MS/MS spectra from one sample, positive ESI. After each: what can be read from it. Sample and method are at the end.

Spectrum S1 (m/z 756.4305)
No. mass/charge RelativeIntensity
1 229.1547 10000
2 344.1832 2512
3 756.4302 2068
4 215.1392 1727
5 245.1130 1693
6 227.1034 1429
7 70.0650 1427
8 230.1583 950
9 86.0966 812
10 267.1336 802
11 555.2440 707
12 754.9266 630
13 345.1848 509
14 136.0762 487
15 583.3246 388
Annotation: Tentative composition C38H58N7O9+. This spectrum alone may not be enough to confirm it. Retention time: 7.7 min.
Candidates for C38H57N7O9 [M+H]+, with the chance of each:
- CCC(C)C1NC(=O)C(C(C)C)NC(=O)C(C(C)O)NC(=O)C(Cc2c[nH]c3ccccc23)NC(=O)C(NC(C)=O)C(C)OC(=O)C(CC(C)C)NC1=O (0.21)
- other (0.79)
Peak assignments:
- 756.4302 precursor
- 555.2440 C28H35N4O8+
- 344.1832 C16H22N7O2+
- 267.1336 C13H19N2O4+
- 245.1130 C10H17N2O5+
- 229.1547 C11H21N2O3+
- 215.1392 C10H19N2O3+
- 136.0762 C8H10NO+
- 86.0966 C5H12N+
- 70.0650 C4H8N+

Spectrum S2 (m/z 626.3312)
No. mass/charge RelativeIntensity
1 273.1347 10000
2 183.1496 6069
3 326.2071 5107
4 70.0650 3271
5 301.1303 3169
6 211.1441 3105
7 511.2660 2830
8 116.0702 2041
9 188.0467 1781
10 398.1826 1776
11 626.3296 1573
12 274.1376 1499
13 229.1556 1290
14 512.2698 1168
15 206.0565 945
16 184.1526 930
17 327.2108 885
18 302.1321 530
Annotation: Likely formula C31H43N7O7 ([M+H]+, ion C31H44N7O7+). Retention time: 7.8 min.
Peak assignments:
- 626.3296 precursor
- 511.2660 C26H35N6O5+
- 398.1826 C20H24N5O4+
- 326.2071 C16H28N3O4+
- 273.1347 C14H17N4O2+
- 211.1441 C11H19N2O2+
- 206.0565 C9H8N3O3+
- 188.0467 C11H8O3+•
- 183.1496 C10H19N2O+
- 116.0702 C5H10NO2+
- 70.0650 C4H8N+

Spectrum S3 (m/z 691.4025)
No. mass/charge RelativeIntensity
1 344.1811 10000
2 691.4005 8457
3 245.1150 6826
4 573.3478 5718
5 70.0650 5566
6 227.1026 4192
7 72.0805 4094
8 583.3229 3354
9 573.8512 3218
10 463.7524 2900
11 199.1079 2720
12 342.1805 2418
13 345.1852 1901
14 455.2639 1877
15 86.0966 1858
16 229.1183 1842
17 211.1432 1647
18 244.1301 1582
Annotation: By mass alone: 86.0966 C5H12N+, 72.0805 C4H10N+, 70.0650 C4H8N+. Retention time: 7.9 min.

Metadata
Sample origin: Burkholderia
Instrument: impact
Strain: Burkholderia cenocepacia J2315
Extract: solid-phase extraction
Genotype: hmgA variant
Medium: LB
Dataset: Burkholderia trimethoprim LB
MassIVE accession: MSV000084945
